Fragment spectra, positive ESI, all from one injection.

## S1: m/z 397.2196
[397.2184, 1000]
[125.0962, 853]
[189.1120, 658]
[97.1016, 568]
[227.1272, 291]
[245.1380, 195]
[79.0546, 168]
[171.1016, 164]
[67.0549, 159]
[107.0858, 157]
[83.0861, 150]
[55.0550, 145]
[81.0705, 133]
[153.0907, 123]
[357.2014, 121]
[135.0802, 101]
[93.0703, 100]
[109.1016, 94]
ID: Low-mass fragments fit 171.1016 C9H15O3+, 135.0802 C9H11O+, 125.0962 C8H13O+, 109.1016 C8H13+, 107.0858 C8H11+, 97.1016 C7H13+, 93.0703 C7H9+, 83.0861 C6H11+, 81.0705 C6H9+, 79.0546 C6H7+. Candidate ion formulas, none certain: C19H34NaO7+, score 0.26. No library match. It comes off at 334 s.

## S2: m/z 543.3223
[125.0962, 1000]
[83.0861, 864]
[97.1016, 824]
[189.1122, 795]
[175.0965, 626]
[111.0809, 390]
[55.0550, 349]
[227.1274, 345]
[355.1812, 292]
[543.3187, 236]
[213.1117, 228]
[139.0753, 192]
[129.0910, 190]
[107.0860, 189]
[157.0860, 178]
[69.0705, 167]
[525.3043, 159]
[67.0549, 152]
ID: Low-mass fragments fit 157.0860 C8H13O3+, 129.0910 C7H13O2+, 125.0962 C8H13O+, 111.0809 C7H11O+, 107.0860 C8H11+, 97.1016 C7H13+, 83.0861 C6H11+, 69.0705 C5H9+. No formula scored well. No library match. It comes off at 317 s.

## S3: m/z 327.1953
[159.0804, 1000] = C11H11O+
[327.1950, 573] = C21H27O3+ precursor
[160.0838, 313]
[185.0961, 278] = C13H13O+
[267.1741, 159] = C19H23O+ loss of C2H4O2
[268.1776, 110]
[252.1505, 110] = C18H20O+•
[186.0995, 100]
[157.1013, 71] = C12H13+
[253.1539, 64]
[211.1117, 60] = C15H15O+
[145.0649, 40] = C10H9O+
[283.1690, 37]
[161.0971, 36]
ID: C21H27O3+; most likely C21H26O3 as [M+H]+. No structure assigned. Confidence 0.71. It comes off at 323 s.
Candidates for C21H26O3 [M+H]+, with the chance of each: COC(=O)C1(C)CCCC2(C)c3ccc(C=CC=O)cc3CCC12 7% | C=C(C)c1ccc2c(c1)C(=O)CC1C(C)(C(=O)OC)CCCC21C (in silico) 6% | none of these 87%

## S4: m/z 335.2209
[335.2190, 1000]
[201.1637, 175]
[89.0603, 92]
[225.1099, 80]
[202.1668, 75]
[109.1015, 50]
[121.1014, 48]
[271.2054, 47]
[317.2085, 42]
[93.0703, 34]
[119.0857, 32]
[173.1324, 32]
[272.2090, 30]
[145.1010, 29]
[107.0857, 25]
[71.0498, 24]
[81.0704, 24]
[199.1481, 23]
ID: Precursor loses CH2O2 + H2O to 271.2054. Low-mass fragments fit 173.1324 C13H17+, 145.1010 C11H13+, 121.1014 C9H13+, 119.0857 C9H11+, 109.1015 C8H13+, 107.0857 C8H11+, 93.0703 C7H9+, 89.0603 C4H9O2+, 81.0704 C6H9+. No formula scored well. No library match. It comes off at 325 s.

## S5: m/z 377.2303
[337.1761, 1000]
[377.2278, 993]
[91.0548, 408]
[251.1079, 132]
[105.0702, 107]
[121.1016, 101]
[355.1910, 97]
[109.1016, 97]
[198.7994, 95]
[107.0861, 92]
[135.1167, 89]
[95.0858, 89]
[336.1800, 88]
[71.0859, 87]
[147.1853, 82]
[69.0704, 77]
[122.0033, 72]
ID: Low-mass fragments fit 135.1167 C10H15+, 121.1016 C9H13+, 109.1016 C8H13+, 107.0861 C8H11+, 105.0702 C8H9+, 95.0858 C7H11+, 91.0548 C7H7+, 71.0859 C5H11+, 69.0704 C5H9+. No formula scored well. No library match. It comes off at 366 s.

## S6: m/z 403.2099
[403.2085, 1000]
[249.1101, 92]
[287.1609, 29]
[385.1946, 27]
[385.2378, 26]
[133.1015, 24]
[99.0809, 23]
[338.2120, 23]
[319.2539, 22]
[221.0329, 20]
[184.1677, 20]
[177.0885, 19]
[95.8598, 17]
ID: Low-mass fragments fit 133.1015 C10H13+, 99.0809 C6H11O+. No formula scored well. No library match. It comes off at 331 s.

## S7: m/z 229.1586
[229.1589, 1000] = C16H21O+ precursor
[162.0617, 317]
[147.0803, 245] = C10H11O+ loss of C6H10
[109.1015, 169] = C8H13+
[159.0802, 104] = C11H11O+ loss of C5H10
[67.0549, 98] = C5H7+
[131.0860, 79] = C10H11+ loss of C6H10O
[171.1167, 79] = C13H15+ loss of C3H6O
[185.1327, 76] = C14H17+ loss of C2H4O
[145.1012, 66] = C11H13+ loss of C5H8O
[133.1013, 65] = C10H13+ loss of C6H8O
[174.0718, 65]
[173.0963, 64] = C12H13O+ loss of C4H8
[159.1171, 62] = C12H15+ loss of C4H6O
[211.1484, 58] = C16H19+ loss of H2O
[173.1178, 55]
[171.0676, 55]
[97.0652, 54] = C6H9O+
ID: Ion formula C16H21O+; adduct and structure open. Confidence 1.00. It comes off at 361 s.

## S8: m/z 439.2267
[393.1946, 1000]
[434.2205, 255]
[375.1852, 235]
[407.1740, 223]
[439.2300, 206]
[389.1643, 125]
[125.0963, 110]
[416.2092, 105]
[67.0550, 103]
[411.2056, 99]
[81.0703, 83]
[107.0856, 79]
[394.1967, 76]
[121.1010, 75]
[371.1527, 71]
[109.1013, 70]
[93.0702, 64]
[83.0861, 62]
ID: Low-mass fragments fit 125.0963 C8H13O+, 121.1010 C9H13+, 109.1013 C8H13+, 107.0856 C8H11+, 93.0702 C7H9+, 83.0861 C6H11+, 81.0703 C6H9+. No formula scored well. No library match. It comes off at 334 s.

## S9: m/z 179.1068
[179.1069, 1000] = C11H15O2+ precursor
[133.1011, 852] = C10H13+ loss of CH2O2
[119.0857, 613] = C9H11+ loss of C2H4O2
[56.9656, 462]
[147.0440, 439]
[91.0548, 419] = C7H7+ loss of C4H8O2
[119.0493, 362] = C8H7O+ loss of C3H8O
[105.0703, 317] = C8H9+ loss of C3H6O2
[81.0705, 296] = C6H9+ loss of C5H6O2
[95.0860, 274] = C7H11+ loss of C4H4O2
[67.0550, 273] = C5H7+
[161.0966, 253] = C11H13O+ loss of H2O
[146.0319, 234]
[161.1324, 231]
[95.0495, 192] = C6H7O+ loss of C5H8O
[151.1117, 191] = C10H15O+ loss of CO
[79.0547, 185] = C6H7+
[93.0704, 181] = C7H9+ loss of C4H6O2
ID: C11H15O2+; most likely C11H14O2 as [M+H]+. No structure assigned. Confidence 0.71. It comes off at 327 s.
Candidates, with the chance of each: Loliolide, CC1(C)CC(O)CC2(C)OC(=O)C=C12 as [M+H-H2O]+ 19% | 4a,7-dimethyl-6,8a-dihydro-5H-chromen-2-one, CC1=CC2OC(=O)C=CC2(C)CC1 as [M+H]+ 4% | none of these 77%

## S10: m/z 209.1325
[209.1327, 1000] = C16H17+ precursor
[181.1011, 302] = C14H13+ loss of C2H4
[167.0851, 285] = C13H11+ loss of C3H6
[149.0595, 223]
[93.0704, 193] = C7H9+
[151.1119, 187]
[107.0859, 183] = C8H11+
[123.0806, 173]
[194.1088, 169] = C15H14+•
[81.0704, 160] = C6H9+
[177.0544, 141]
[95.0859, 132] = C7H11+
[149.1324, 120]
[163.1118, 119]
[71.0499, 110]
[121.0650, 110]
[67.0550, 104] = C5H7+
[145.1013, 103] = C11H13+ loss of C5H4
ID: Tentative composition C16H17+. Confidence 0.61. It comes off at 321 s.

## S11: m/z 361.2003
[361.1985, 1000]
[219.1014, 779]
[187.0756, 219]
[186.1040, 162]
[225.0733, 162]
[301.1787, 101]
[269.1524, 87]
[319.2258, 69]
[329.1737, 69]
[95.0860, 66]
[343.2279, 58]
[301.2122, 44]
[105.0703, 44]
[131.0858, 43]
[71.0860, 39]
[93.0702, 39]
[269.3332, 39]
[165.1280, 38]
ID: Precursor loses C2H4O2 to 301.1787. Candidate ion formulas, none certain: C21H29O5+, score 0.64. Under C21H29O5+: fragment formulas: 219.1014 C13H15O3+, 187.0756 C12H11O2+, 165.1280 C11H17O+, 131.0858 C10H11+, 105.0703 C8H9+, 95.0860 C7H11+, 93.0702 C7H9+, 71.0860 C5H11+. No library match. It comes off at 339 s.

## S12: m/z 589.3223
[227.1276, 1000] = C12H19O4+
[125.0963, 711] = C8H13O+
[189.1123, 610] = C9H17O4+
[213.1120, 486] = C11H17O4+
[97.1015, 412] = C7H13+
[83.0862, 391] = C6H11+
[401.2158, 385]
[383.2049, 331]
[175.0958, 322] = C8H15O4+
[111.0810, 208] = C7H11O+
[415.2321, 183] = C21H35O8+
[153.0911, 173] = C9H13O2+
[397.2212, 153]
[139.0751, 135] = C8H11O2+
[107.0857, 131] = C8H11+
[67.0549, 126] = C5H7+
[55.0551, 120] = C4H7+
[365.1961, 117] = C20H29O6+
ID: Tentative composition C29H49O12+. It comes off at 325 s.

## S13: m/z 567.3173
[153.0909, 1000] = C9H13O2+
[125.0962, 384] = C8H13O+
[189.1120, 332] = C9H17O4+
[97.1017, 296] = C7H13+
[227.1275, 243] = C12H19O4+
[379.2110, 176] = C21H31O6+
[107.0858, 120] = C8H11+
[55.0550, 100] = C4H7+
[67.0550, 97] = C5H7+
[83.0862, 79] = C6H11+
[81.0703, 77] = C6H9+
[305.1740, 76]
[567.3104, 74] = C30H47O10+ precursor
[171.1017, 70] = C9H15O3+
[397.2223, 65] = C21H33O7+
[163.0754, 63] = C10H11O2+
[79.0548, 59] = C6H7+
[109.1015, 46] = C8H13+
ID: Tentative composition C30H47O10+. Another ion of the same compound would help confirm this. Confidence 0.68. It comes off at 335 s.

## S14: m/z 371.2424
[57.0707, 1000] = C4H9+
[125.0962, 783] = C8H13O+
[97.1016, 675] = C7H13+
[189.1119, 534] = C9H17O4+
[127.1118, 453] = C8H15O+
[83.0861, 256] = C6H11+
[109.1014, 240] = C8H13+
[67.0549, 205] = C5H7+
[55.0550, 177] = C4H7+
[227.1276, 177] = C12H19O4+
[107.0858, 163] = C8H11+
[81.0705, 103] = C6H9+
[135.0806, 78] = C9H11O+
[171.1021, 76] = C9H15O3+
[69.0705, 64] = C5H9+
[323.1968, 63]
[143.1065, 63] = C8H15O2+
[79.0548, 61] = C6H7+
ID: Tentative composition C20H35O6+. Confidence 0.88. It comes off at 355 s.

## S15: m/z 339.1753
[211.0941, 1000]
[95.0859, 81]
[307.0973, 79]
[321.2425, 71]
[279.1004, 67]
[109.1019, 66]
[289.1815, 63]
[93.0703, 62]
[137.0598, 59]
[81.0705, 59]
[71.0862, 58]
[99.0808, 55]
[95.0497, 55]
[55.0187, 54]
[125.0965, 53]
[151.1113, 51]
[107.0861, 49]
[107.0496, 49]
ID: Low-mass fragments fit 137.0598 C8H9O2+, 125.0965 C8H13O+, 99.0808 C6H11O+, 95.0859 C7H11+, 95.0497 C6H7O+, 93.0703 C7H9+, 81.0705 C6H9+. No formula scored well. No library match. It comes off at 319 s.

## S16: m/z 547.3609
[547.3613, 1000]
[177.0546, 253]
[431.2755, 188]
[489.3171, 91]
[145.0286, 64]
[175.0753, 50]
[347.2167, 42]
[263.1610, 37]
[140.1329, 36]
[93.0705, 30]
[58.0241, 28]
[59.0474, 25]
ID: Tentative composition C30H52NaO7+. Another ion of the same compound would help confirm this. It comes off at 326 s.

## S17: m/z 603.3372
[227.1271, 1000]
[125.0961, 710] = C8H13O+
[189.1118, 615] = C9H17O4+
[97.1016, 469] = C7H13+
[415.2318, 416]
[397.2199, 361]
[153.0910, 237] = C9H13O2+
[107.0859, 184] = C8H11+
[245.1383, 142] = C12H21O5+
[55.0550, 138] = C4H7+
[67.0551, 129] = C5H7+
[81.0703, 125] = C6H9+
[83.0860, 116] = C6H11+
[171.1022, 106] = C9H15O3+
[241.1431, 91] = C13H21O4+
[59.0498, 89] = C3H7O+
[135.0803, 81] = C9H11O+
[111.0807, 72] = C7H11O+
ID: Ion formula C30H51O12+; adduct and structure open. Confidence 0.97. It comes off at 336 s.

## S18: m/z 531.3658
[531.3661, 1000] = C30H52NaO6+ precursor
[105.0334, 34] = C7H5O+
[351.1774, 33] = C17H28NaO6+
[456.9662, 32]
[300.1919, 31]
[396.4346, 30]
[265.2419, 28]
ID: Tentative composition C30H52NaO6+. Another ion of the same compound would help confirm this. Confidence 0.59. It comes off at 339 s.

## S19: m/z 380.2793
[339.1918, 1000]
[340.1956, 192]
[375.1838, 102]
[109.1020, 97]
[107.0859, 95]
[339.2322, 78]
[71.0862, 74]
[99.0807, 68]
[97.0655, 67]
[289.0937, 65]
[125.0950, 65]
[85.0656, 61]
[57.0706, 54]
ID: Tentative composition C22H38NO4+. Some main peaks are unassigned, so the spectrum may be mixed. It comes off at 348 s.

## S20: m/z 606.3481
[227.1276, 1000] = C12H19O4+
[125.0963, 544] = C8H13O+
[189.1120, 534] = C9H17O4+
[213.1119, 501] = C11H17O4+
[401.2169, 410] = C20H33O8+
[383.2060, 362] = C20H31O7+
[97.1016, 338] = C7H13+
[83.0861, 313] = C6H11+
[415.2318, 264]
[175.0965, 259] = C8H15O4+
[397.2210, 194]
[153.0914, 147] = C9H13O2+
[111.0808, 142] = C7H11O+
[55.0551, 125] = C4H7+
[157.0859, 115] = C8H13O3+
[171.1018, 114] = C9H15O3+
[553.3011, 104] = C29H45O10+ loss of 2 H2O + NH3
[245.1380, 100] = C12H21O5+
ID: Tentative composition C29H52NO12+. It comes off at 324 s.

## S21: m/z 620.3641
[227.1275, 1000] = C12H19O4+
[125.0961, 775] = C8H13O+
[189.1118, 585] = C9H17O4+
[415.2324, 487] = C21H35O8+
[397.2205, 419]
[97.1015, 375] = C7H13+
[153.0907, 199] = C9H13O2+
[107.0859, 161] = C8H11+
[171.1015, 123] = C9H15O3+
[241.1433, 104] = C13H21O4+
[567.3152, 98]
[55.0550, 91] = C4H7+
[585.3246, 90]
[83.0860, 87] = C6H11+
[213.1113, 77]
[135.0806, 71] = C9H11O+
[416.2357, 64]
[245.1377, 62]
ID: Tentative composition C30H54NO12+. It comes off at 336 s.

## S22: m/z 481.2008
[105.0338, 1000] = C7H5O+
[237.0911, 771] = C16H13O2+
[375.1585, 749] = C24H23O4+
[239.1063, 363] = C16H15O2+
[225.0902, 360]
[91.0547, 262] = C7H7+
[137.0597, 227] = C8H9O2+
[271.0964, 205] = C16H15O4+
[251.1058, 196]
[343.1324, 146] = C23H19O3+
[107.0493, 108] = C7H7O+
[131.0493, 105] = C9H7O+
[151.0753, 102] = C9H11O2+
[253.0867, 93] = C16H13O3+
[107.0855, 93] = C8H11+
[376.1628, 93]
[95.0498, 90] = C6H7O+
[224.0792, 86]
ID: C31H29O5+; most likely C31H28O5 as [M+H]+. No structure assigned. Confidence 0.76. It comes off at 319 s.

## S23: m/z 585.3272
[125.0962, 1000] = C8H13O+
[97.1015, 781] = C7H13+
[189.1119, 681] = C9H17O4+
[227.1275, 446] = C12H19O4+
[397.2224, 260] = C21H33O7+
[83.0862, 237] = C6H11+
[153.0906, 214] = C9H13O2+
[107.0859, 170] = C8H11+
[55.0550, 164] = C4H7+
[81.0704, 143] = C6H9+
[245.1382, 134] = C12H21O5+
[67.0550, 117] = C5H7+
[79.0548, 117] = C6H7+
[135.0805, 94] = C9H11O+
[109.1016, 91] = C8H13+
[585.3253, 88] = C30H49O11+ precursor
[379.2116, 87] = C21H31O6+
[171.1010, 76] = C9H15O3+
ID: Tentative composition C30H49O11+. It comes off at 336 s.

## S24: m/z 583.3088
[583.3080, 1000] = C28H48NaO11+ precursor
[395.2037, 308] = C19H32NaO7+
[211.0943, 233] = C9H16NaO4+
[409.2198, 207] = C20H34NaO7+
[125.0962, 173] = C8H13O+
[227.1276, 161] = C12H19O4+
[97.1016, 142] = C7H13+
[83.0862, 137] = C6H11+
[197.0785, 127] = C8H14NaO4+
[423.1967, 115]
[189.1119, 86] = C9H17O4+
[183.0995, 85] = C8H16NaO3+
[213.1127, 82] = C11H17O4+
[55.0550, 78] = C4H7+
[111.0807, 62] = C7H11O+
[107.0856, 51] = C8H11+
[175.0961, 42] = C8H15O4+
[437.2136, 41]
ID: Tentative composition C28H48NaO11+. Confidence 0.57. It comes off at 318 s.

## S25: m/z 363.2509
[363.2513, 1000] = C20H36NaO4+ precursor
[209.1171, 497] = C12H17O3+
[125.0598, 81] = C7H9O2+
[321.1817, 49]
[149.0966, 45] = C10H13O+
[95.0861, 45] = C7H11+
[107.0860, 39] = C8H11+
[71.0862, 37] = C5H11+
[69.0706, 37] = C5H9+
[317.2108, 36]
[322.1854, 35]
[93.0704, 33] = C7H9+
[149.1324, 31] = C11H17+
[163.1122, 29] = C11H15O+
[215.1433, 26]
[248.1652, 26]
[123.0803, 26] = C8H11O+
[99.0444, 25] = C5H7O2+
ID: Tentative composition C20H36NaO4+. Another ion of the same compound would help confirm this. Confidence 0.64. It comes off at 357 s.

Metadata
MS platform: Q Exactive
Method: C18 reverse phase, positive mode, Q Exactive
Run type: blank
Data set: ONR Primary - Stool and Plasma
